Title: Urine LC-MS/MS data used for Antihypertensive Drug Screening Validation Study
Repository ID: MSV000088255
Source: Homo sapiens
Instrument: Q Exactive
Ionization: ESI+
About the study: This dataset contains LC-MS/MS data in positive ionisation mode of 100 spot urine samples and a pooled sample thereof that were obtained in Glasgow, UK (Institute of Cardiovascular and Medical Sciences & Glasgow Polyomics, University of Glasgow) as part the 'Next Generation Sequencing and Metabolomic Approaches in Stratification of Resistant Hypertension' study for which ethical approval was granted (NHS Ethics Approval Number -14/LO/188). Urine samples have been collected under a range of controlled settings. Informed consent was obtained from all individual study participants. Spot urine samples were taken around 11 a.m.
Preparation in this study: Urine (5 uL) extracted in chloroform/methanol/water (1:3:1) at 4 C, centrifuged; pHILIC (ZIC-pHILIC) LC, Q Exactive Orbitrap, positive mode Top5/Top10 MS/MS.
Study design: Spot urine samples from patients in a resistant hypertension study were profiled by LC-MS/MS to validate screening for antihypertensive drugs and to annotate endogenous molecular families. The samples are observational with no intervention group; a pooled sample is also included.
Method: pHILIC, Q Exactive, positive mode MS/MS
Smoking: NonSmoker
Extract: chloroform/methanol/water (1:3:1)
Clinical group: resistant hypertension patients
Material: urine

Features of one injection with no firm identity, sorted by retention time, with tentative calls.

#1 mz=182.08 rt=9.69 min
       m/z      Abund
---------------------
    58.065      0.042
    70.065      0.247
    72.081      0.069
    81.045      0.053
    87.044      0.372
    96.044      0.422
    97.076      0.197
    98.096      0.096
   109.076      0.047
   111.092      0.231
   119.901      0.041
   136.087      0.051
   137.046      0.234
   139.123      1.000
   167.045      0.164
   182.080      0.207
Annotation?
By mass alone: 137.046 C5H5N4O+, 136.087 C7H10N3+, 98.096 C6H12N+, 96.044 C5H6NO+, 87.044 C4H7O2+, 72.081 C4H10N+, 70.065 C4H8N+. Often a marker: 70.065 (proline immonium); isomers are possible. No confident formula. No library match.

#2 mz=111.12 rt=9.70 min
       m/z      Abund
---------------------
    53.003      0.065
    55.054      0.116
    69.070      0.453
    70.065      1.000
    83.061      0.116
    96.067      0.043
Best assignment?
No confident formula. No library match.

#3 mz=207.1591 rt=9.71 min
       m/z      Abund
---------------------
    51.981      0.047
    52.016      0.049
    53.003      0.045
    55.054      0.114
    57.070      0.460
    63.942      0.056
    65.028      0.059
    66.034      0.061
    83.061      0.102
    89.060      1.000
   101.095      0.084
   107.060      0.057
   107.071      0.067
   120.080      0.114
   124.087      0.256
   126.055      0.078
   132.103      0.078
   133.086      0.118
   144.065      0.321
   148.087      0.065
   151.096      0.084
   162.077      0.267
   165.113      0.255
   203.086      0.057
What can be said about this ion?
By mass alone: 148.087 C8H10N3+, 133.086 C6H13O3+, 124.087 C6H10N3+, 107.071 C4H11O3+, 107.060 C6H7N2+, 89.060 C4H9O2+, 83.061 C4H7N2+, 66.034 C4H4N+, 57.070 C4H9+. Often a marker: 89.060 (polyethylene glycol unit); isomers are possible. No confident formula. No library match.

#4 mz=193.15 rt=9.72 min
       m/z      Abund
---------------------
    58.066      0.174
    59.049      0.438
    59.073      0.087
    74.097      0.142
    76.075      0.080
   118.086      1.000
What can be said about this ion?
By mass alone: 74.097 C4H12N+, 58.066 C3H8N+. No confident formula. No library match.

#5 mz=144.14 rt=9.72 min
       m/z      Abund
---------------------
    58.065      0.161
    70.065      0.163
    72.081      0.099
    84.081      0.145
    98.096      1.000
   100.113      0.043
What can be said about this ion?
By mass alone: 84.081 C5H10N+, 72.081 C4H10N+, 70.065 C4H8N+, 58.065 C3H8N+. Often a marker: 70.065 (proline immonium); isomers are possible. No confident formula. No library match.

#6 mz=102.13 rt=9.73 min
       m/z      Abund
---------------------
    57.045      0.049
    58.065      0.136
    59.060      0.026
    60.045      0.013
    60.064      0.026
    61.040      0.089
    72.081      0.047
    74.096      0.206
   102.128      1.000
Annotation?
By mass alone: 58.065 C3H8N+. No confident formula. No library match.

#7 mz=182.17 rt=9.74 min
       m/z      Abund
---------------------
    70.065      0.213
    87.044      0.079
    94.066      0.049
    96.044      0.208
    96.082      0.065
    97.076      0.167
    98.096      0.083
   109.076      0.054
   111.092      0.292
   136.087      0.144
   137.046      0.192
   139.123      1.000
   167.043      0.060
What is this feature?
No confident formula. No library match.

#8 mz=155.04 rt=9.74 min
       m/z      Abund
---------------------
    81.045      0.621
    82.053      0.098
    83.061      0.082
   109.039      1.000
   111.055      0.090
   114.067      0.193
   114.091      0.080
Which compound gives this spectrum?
By mass alone: 81.045 C4H5N2+. No confident formula. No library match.

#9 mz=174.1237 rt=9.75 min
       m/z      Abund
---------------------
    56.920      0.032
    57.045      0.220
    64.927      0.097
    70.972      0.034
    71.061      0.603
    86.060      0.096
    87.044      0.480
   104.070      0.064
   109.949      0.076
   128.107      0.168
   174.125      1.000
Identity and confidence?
By mass alone: 128.107 C7H14NO+, 87.044 C4H7O2+, 86.060 C4H8NO+, 71.061 C3H7N2+, 57.045 C2H5N2+. No confident formula. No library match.

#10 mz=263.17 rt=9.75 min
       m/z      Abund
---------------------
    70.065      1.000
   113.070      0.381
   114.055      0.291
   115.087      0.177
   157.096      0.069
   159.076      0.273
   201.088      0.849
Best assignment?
By mass alone: 115.087 C5H11N2O+, 114.055 C5H8NO2+, 70.065 C4H8N+. Often a marker: 70.065 (proline immonium); isomers are possible. No confident formula. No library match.

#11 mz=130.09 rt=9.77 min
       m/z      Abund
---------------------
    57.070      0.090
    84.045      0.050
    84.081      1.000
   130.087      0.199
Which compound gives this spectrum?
No confident formula. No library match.

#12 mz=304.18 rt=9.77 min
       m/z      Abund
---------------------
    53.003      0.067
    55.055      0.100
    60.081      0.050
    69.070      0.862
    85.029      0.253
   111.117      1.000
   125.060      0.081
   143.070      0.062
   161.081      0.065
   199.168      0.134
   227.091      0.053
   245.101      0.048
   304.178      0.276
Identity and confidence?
By mass alone: 125.060 C7H9O2+, 111.117 C8H15+, 85.029 C4H5O2+, 69.070 C5H9+, 55.055 C4H7+. Often a marker: 85.029 (the acylcarnitine marker); isomers are possible. No confident formula. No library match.

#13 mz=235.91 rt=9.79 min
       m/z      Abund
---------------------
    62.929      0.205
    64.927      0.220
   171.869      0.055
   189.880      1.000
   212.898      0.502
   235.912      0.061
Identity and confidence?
Reads as inorganic or metal-containing ion. Confidence 0.80.

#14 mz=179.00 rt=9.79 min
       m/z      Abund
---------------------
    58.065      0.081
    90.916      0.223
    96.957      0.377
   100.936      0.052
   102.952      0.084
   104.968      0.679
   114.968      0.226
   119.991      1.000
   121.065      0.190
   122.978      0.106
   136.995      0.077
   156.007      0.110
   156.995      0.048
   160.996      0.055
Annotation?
No confident formula. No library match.

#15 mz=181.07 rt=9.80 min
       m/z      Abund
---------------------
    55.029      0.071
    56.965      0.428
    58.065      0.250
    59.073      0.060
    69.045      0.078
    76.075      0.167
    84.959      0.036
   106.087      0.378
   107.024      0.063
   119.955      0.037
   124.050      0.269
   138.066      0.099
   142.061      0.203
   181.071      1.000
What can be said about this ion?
By mass alone: 142.061 C5H8N3O2+, 107.024 C5H3N2O+, 76.075 C3H10NO+, 69.045 C3H5N2+, 58.065 C3H8N+, 55.029 C2H3N2+. No confident formula. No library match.
